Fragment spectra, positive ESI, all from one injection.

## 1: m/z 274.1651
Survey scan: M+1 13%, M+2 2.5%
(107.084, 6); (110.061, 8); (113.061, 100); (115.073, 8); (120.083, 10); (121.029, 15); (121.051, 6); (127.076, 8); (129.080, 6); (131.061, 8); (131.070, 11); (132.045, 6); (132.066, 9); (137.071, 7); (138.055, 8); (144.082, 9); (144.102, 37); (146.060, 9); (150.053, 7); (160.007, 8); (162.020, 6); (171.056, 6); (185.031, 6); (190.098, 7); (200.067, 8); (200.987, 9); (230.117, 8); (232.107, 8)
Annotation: Ranked ion formulas (unconfirmed): C13H24NO5+ 0.64. Top candidate: [M+H]+ of C13H23NO5. Assuming C13H24NO5+: peaks explained: 146.060 C9H8NO+, 144.102 C7H14NO2+, 144.082 C10H10N+, 138.055 C7H8NO2+, 132.066 C5H10NO3+, 132.045 C8H6NO+, 131.070 C6H11O3+, 127.076 C7H11O2+, 121.051 C4H9O4+, 121.029 C7H5O2+, 113.061 C6H9O2+, 110.061 C6H8NO+. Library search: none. RT = 113 s Energy setting: 15.

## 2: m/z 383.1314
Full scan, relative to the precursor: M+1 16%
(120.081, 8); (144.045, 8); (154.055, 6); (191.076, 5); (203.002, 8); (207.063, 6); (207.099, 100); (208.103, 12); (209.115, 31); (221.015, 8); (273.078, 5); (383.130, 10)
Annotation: Neutral losses: C6H8O6 to 207.099. Small ions: 120.081 C8H10N+. Formula: undetermined. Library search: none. RT = 130 s Energy setting: 15.

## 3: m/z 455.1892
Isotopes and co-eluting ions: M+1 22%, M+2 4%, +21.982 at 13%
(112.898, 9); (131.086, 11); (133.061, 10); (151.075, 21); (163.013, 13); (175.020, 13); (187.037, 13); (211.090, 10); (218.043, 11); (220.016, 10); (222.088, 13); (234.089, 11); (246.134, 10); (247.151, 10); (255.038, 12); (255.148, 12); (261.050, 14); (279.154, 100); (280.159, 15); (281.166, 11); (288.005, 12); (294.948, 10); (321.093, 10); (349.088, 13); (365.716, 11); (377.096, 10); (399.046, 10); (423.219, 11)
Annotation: Neutral losses: C12H20O10 to 131.086. Small ions: 131.086 C10H11+. Formula: undetermined. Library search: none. RT = 317 s Energy setting: 15.

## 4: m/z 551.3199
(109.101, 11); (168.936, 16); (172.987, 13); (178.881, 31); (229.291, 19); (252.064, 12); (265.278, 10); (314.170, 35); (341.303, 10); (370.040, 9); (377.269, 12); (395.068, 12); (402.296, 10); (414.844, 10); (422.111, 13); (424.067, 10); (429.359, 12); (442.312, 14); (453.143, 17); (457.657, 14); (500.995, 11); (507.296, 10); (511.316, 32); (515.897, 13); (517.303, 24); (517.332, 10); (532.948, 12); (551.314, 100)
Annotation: Neutral losses: H2S to 517.332. Small ions: 109.101 C8H13+. Formula: undetermined. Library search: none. The spectrum may be mixed. RT = 526 s Energy setting: 15.

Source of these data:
Instrument: Waters SYNAPT G2-S
